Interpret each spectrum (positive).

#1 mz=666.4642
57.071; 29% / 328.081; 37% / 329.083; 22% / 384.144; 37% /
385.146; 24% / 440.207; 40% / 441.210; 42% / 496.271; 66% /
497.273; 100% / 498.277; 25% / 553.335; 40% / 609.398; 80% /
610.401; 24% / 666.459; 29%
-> By mass alone: 57.071 C4H9+. It comes off at 551 s.

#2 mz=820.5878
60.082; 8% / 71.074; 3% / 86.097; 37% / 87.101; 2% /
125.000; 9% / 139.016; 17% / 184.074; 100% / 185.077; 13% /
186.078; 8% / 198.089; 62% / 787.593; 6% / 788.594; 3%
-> Tentative composition C47H83NO8P+. Estimated probability 0.76. It comes off at 413 s.
Peak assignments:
  m/z 198.089 C6H17NO4P+
  m/z 184.074 C5H15NO4P+
  m/z 139.016 C3H8O4P+
  m/z 125.000 C2H6O4P+
  m/z 86.097 C5H12N+
  m/z 60.082 C3H10N+

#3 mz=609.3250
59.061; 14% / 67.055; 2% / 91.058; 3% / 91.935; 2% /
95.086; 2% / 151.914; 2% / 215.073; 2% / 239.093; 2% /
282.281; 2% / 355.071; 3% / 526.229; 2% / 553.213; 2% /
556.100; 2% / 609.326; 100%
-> By mass alone: 95.086 C7H11+, 67.055 C5H7+, 59.061 C2H7N2+. It comes off at 423 s.

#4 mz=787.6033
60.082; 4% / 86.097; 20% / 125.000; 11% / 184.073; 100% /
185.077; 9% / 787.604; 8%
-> The ion is C44H85NO8P+. The selected precursor is its M+1 isotope peak. Estimated probability 0.95. It comes off at 517 s.

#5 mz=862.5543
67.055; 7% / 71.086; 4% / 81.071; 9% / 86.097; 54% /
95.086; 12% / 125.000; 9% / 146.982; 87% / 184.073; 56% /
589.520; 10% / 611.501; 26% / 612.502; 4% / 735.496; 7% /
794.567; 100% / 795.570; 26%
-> By mass alone: 95.086 C7H11+, 86.097 C5H12N+, 81.071 C6H9+, 67.055 C5H7+. It comes off at 494 s.

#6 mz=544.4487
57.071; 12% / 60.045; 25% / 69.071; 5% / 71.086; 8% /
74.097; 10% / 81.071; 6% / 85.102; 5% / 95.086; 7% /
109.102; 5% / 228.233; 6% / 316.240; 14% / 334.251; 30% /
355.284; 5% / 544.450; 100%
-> Candidate ion formulas, none certain: C31H63NO4P+, score 0.85. Top candidate: [M+H]+ of C31H62NO4P. Assuming C31H63NO4P+: fragment formulas: 334.251 C17H37NO3P+, 228.233 C14H30NO+, 109.102 C8H13+, 95.086 C7H11+, 85.102 C6H13+, 81.071 C6H9+, 74.097 C4H12N+, 71.086 C5H11+, 69.071 C5H9+, 60.045 C2H6NO+, 57.071 C4H9+. It comes off at 404 s.

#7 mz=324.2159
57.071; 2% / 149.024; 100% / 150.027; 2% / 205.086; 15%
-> [M+NH4]+ of C18H26O4; a weak lead is 2-O-(3-methylbutyl) 1-O-pentyl benzene-1,2-dicarboxylate, CCCCCOC(=O)c1ccccc1C(=O)OCCC(C)C or something close to it. Estimated probability 0.51. It comes off at 550 s.
Peak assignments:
  m/z 149.024 C8H5O3+ loss of C10H25NO

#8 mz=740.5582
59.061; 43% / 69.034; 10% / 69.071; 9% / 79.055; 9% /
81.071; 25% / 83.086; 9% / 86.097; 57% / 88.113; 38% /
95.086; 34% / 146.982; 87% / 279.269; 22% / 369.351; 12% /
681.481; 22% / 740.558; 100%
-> C40H80NNaO7P+; most likely C40H80NO7P as [M+Na]+. No structure assigned. Class: Glycerophospholipids. Estimated probability 0.89. It comes off at 558 s.
Peak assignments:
  m/z 740.558 precursor
  m/z 279.269 C19H35O+
  m/z 146.982 C2H5NaO4P+
  m/z 95.086 C7H11+
  m/z 88.113 C5H14N+
  m/z 86.097 C5H12N+
  m/z 83.086 C6H11+
  m/z 81.071 C6H9+
  m/z 79.055 C6H7+
  m/z 69.071 C5H9+
  m/z 69.034 C4H5O+

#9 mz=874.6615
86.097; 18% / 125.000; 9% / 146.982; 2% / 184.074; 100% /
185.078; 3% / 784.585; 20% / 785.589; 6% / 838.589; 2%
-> C52H93NO7P+; most likely C52H92NO7P as [M+H]+. No structure assigned. This scan alone may not settle the call. Estimated probability 0.81. It comes off at 411 s.
Peak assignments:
  m/z 784.585 C48H81O6P+•
  m/z 184.074 C5H15NO4P+
  m/z 125.000 C2H6O4P+
  m/z 86.097 C5H12N+

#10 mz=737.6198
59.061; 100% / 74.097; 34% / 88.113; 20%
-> By mass alone: 88.113 C5H14N+, 74.097 C4H12N+, 59.061 C2H7N2+. Candidate ion formulas, none certain: C47H81N2O4+, score 0.10. It comes off at 576 s.

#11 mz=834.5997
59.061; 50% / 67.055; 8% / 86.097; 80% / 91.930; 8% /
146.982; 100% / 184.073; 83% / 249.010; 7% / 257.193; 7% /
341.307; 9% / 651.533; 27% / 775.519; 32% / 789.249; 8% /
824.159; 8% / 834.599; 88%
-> Tentative composition C46H86NNaO8P+. Class: Glycerophospholipids. Estimated probability 0.63. It comes off at 603 s.
Peak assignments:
  m/z 834.599 precursor
  m/z 341.307 C21H41O3+
  m/z 146.982 C2H5NaO4P+
  m/z 86.097 C5H12N+
  m/z 67.055 C5H7+

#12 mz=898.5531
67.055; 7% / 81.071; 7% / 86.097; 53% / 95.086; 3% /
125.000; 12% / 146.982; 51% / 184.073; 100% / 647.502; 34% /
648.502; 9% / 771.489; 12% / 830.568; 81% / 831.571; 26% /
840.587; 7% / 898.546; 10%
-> By mass alone: 86.097 C5H12N+, 81.071 C6H9+, 67.055 C5H7+. It comes off at 463 s.

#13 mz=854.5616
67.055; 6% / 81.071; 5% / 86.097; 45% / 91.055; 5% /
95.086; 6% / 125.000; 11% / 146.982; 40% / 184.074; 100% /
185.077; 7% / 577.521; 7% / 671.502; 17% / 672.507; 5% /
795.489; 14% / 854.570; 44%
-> Tentative composition C48H82NNaO8P+. This ion alone may not settle the call. Estimated probability 0.66. It comes off at 416 s.
Peak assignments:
  m/z 854.570 precursor
  m/z 146.982 C2H5NaO4P+
  m/z 95.086 C7H11+
  m/z 91.055 C7H7+
  m/z 86.097 C5H12N+
  m/z 81.071 C6H9+
  m/z 67.055 C5H7+

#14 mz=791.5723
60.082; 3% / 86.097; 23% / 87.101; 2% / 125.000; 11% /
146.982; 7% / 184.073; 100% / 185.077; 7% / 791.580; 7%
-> A weak lead: PC O-38:7, C46H80NO7P, [M+H]+. The selected precursor is its M+1 isotope peak. Estimated probability 0.64. It comes off at 408 s.

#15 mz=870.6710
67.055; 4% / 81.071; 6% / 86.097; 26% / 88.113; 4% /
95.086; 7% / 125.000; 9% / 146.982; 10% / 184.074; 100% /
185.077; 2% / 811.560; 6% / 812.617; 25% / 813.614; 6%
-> By mass alone: 95.086 C7H11+, 86.097 C5H12N+, 81.071 C6H9+. It comes off at 604 s.

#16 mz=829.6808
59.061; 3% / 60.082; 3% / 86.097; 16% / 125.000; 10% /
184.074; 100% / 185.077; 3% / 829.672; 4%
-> Tentative composition C47H94N2O7P+. Estimated probability 0.64. It comes off at 579 s.
Peak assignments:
  m/z 184.074 C5H15NO4P+
  m/z 125.000 C2H6O4P+
  m/z 86.097 C5H12N+

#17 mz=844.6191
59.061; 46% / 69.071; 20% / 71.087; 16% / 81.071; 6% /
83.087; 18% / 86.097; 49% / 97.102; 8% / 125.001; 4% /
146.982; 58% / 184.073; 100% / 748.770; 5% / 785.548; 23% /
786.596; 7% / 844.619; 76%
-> Mass differences fit C3H9N to 785.548. By mass alone: 97.102 C7H13+, 86.097 C5H12N+, 83.087 C6H11+, 81.071 C6H9+, 71.087 C5H11+, 69.071 C5H9+, 59.061 C2H7N2+. It comes off at 592 s.

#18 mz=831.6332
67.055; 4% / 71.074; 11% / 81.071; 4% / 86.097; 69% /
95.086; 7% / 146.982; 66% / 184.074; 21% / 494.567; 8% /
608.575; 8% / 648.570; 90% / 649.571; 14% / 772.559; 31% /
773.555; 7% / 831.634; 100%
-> The ion is C47H89N2NaO6P+. Class: Sphingolipids. Estimated probability 0.99. It comes off at 539 s.
Peak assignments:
  m/z 831.634 precursor
  m/z 608.575 C40H75NNaO+
  m/z 494.567 C34H72N+
  m/z 146.982 C2H5NaO4P+
  m/z 95.086 C7H11+
  m/z 86.097 C5H12N+
  m/z 81.071 C6H9+
  m/z 67.055 C5H7+

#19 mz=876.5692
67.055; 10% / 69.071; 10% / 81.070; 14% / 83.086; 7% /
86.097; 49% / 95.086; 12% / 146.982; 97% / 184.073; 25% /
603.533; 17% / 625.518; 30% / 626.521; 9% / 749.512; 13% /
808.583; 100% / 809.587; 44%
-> By mass alone: 95.086 C7H11+, 86.097 C5H12N+, 83.086 C6H11+, 81.070 C6H9+, 69.071 C5H9+, 67.055 C5H7+. It comes off at 532 s.

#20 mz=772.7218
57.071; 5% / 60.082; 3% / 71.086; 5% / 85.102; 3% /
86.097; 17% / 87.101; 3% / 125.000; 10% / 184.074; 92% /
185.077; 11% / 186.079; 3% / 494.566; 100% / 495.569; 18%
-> By mass alone: 86.097 C5H12N+, 71.086 C5H11+. It comes off at 539 s.

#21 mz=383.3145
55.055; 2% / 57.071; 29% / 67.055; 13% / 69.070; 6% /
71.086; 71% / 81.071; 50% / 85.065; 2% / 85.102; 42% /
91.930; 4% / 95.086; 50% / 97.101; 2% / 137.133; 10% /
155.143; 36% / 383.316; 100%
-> C23H43O4+; most likely C23H44O5 as [M+H-H2O]+. No structure assigned. Estimated probability 0.72. It comes off at 432 s.
Peak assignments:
  m/z 383.316 precursor
  m/z 155.143 C10H19O+
  m/z 137.133 C10H17+
  m/z 95.086 C7H11+
  m/z 85.102 C6H13+
  m/z 81.071 C6H9+
  m/z 71.086 C5H11+
  m/z 69.070 C5H9+
  m/z 67.055 C5H7+
  m/z 57.071 C4H9+

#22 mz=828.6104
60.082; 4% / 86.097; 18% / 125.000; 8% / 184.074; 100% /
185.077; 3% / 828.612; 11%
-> Tentative composition C46H87NO9P+. This ion alone may not settle the call. Estimated probability 0.53. It comes off at 517 s.
Peak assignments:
  m/z 828.612 precursor
  m/z 184.074 C5H15NO4P+
  m/z 125.000 C2H6O4P+
  m/z 86.097 C5H12N+
  m/z 60.082 C3H10N+

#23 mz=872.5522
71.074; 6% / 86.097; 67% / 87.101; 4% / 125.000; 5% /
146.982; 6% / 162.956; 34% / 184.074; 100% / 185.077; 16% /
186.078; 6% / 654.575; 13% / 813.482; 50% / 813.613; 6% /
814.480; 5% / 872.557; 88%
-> Mass differences fit C3H9N to 813.482. By mass alone: 86.097 C5H12N+. It comes off at 501 s.

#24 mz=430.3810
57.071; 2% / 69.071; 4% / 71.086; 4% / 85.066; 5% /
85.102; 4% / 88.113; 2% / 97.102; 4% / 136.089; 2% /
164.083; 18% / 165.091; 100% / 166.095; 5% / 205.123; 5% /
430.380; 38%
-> By mass alone: 85.066 C5H9O+. Candidate ion formulas, none certain: C27H48N3O+, score 0.17; C25H53NO2P+, score 0.09. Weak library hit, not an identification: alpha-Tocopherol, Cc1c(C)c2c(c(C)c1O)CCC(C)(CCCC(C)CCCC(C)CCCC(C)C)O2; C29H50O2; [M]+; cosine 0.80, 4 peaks. It comes off at 457 s.

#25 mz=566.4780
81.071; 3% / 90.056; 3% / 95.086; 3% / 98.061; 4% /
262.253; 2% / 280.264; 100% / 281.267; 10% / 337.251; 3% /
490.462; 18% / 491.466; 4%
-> Candidate ion formulas, none certain: C34H64NO5+, score 0.75. Top candidate: [M+NH4]+ of C34H60O5. Assuming C34H64NO5+: fragments: 490.462 C32H60NO2+, 280.264 C18H34NO+. It comes off at 453 s.

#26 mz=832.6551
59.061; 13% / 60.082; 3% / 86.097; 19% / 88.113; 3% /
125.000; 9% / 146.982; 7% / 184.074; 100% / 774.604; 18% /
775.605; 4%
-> By mass alone: 86.097 C5H12N+, 59.061 C2H7N2+. It comes off at 558 s.

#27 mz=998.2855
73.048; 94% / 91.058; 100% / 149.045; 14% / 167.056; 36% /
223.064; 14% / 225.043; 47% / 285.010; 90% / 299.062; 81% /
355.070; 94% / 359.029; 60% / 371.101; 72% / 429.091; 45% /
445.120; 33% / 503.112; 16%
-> Likely siloxane background ion. Estimated probability 0.95. It comes off at 531 s.

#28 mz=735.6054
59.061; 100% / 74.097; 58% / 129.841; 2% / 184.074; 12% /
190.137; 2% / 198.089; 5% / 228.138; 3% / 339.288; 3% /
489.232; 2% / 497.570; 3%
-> By mass alone: 74.097 C4H12N+, 59.061 C2H7N2+. It comes off at 586 s.

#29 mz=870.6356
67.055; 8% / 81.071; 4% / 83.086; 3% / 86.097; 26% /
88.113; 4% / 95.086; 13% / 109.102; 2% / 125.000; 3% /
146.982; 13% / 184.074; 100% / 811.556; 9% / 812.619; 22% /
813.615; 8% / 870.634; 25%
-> Tentative composition C50H90NNaO7P+. This ion alone may not settle the call. Estimated probability 0.85. It comes off at 607 s.
Peak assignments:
  m/z 870.634 precursor
  m/z 146.982 C2H5NaO4P+
  m/z 95.086 C7H11+
  m/z 86.097 C5H12N+
  m/z 67.055 C5H7+

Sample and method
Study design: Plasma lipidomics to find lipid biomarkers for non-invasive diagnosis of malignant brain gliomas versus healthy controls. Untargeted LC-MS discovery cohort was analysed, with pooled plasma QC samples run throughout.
Run type: pooled QC
Study: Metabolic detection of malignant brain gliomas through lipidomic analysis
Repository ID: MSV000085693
